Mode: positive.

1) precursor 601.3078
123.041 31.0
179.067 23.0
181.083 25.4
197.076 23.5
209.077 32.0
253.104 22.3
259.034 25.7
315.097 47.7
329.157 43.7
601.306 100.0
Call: Ion C28H51NaO10P+, likely [M+Na]+ of C28H51O10P; structure open. A better scan would help confirm this. Eluted at 517 s.
Peak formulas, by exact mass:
m/z 601.306 C28H51NaO10P+ (precursor)
m/z 209.077 C9H14NaO4+
m/z 181.083 C8H14NaO3+
m/z 179.067 C8H12NaO3+
m/z 123.041 C5H8NaO2+

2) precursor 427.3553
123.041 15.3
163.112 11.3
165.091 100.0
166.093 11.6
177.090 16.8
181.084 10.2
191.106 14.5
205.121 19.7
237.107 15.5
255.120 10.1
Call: Best ion formula, uncertain: C29H47O2+. Eluted at 518 s.
Structure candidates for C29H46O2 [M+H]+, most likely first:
CC(C)=CCCC(C)=CCCC(C)CCCC1(C)CCc2c(C)c(O)c(C)c(C)c2O1 (0.09)
CC(C)=CCCC(C)CCCC(C)=CCCC1(C)CCc2c(C)c(O)c(C)c(C)c2O1 (in silico) (0.03)
none of these (0.88)
Peak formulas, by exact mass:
m/z 205.121 C13H17O2+
m/z 191.106 C12H15O2+
m/z 177.090 C11H13O2+
m/z 165.091 C10H13O2+
m/z 163.112 C11H15O+

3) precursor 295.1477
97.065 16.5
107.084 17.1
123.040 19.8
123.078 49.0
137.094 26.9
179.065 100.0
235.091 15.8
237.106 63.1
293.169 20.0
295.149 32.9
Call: Formula: undetermined. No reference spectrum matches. Eluted at 608 s.

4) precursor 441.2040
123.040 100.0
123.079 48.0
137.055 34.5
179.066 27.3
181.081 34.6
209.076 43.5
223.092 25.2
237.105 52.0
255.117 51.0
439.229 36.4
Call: Formula: undetermined. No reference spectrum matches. Eluted at 613 s.

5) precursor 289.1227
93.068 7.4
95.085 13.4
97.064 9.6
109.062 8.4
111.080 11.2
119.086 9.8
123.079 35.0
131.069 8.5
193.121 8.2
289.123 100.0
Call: Formula: undetermined. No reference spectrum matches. Eluted at 641 s.

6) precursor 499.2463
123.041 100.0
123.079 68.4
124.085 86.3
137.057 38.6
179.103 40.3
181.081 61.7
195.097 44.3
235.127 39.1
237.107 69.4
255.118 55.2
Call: Best ion formula, uncertain: C23H40NaO10+. Eluted at 651 s.
Peak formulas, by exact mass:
m/z 179.103 C9H16NaO2+
m/z 137.057 C6H10NaO2+
m/z 123.041 C5H8NaO2+

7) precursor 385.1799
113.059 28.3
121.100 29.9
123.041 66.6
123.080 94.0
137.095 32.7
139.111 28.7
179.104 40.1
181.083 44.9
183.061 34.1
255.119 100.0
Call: Candidate ion formulas, none certain: C18H29N2O5S+ (96% of fragment height). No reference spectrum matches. Eluted at 658 s.

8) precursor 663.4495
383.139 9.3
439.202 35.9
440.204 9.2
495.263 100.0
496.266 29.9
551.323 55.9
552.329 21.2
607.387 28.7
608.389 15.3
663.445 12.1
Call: Best ion formula, uncertain: C42H64O4P+. A better scan would help confirm this. Eluted at 689 s.
Peak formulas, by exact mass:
m/z 607.387 C38H56O4P+
m/z 551.323 C34H48O4P+
m/z 495.263 C30H40O4P+
m/z 439.202 C26H32O4P+
m/z 383.139 C22H24O4P+

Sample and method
Species: Homo sapiens
Mass spectrometer: maXis
Sample metadata: extract: 90% ethanol, resuspended in 50% methanol; material: feces (swab extract); method: C18 RP-UHPLC, positive ESI, Bruker maXis Impact HD
Study: feeding study
Tags: human, fecal, swab wash test
